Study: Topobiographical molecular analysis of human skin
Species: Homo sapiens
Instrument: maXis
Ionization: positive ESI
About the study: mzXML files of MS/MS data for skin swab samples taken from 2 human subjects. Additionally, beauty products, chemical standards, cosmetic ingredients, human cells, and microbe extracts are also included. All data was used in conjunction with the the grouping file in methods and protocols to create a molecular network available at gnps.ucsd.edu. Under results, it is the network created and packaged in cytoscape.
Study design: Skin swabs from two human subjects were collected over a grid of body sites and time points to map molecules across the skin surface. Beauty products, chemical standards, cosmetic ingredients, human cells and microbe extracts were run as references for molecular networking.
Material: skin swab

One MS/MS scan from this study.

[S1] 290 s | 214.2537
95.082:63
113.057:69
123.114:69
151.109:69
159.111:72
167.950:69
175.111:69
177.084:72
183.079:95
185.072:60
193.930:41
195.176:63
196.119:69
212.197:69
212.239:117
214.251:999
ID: Tentative composition C14H32N+.
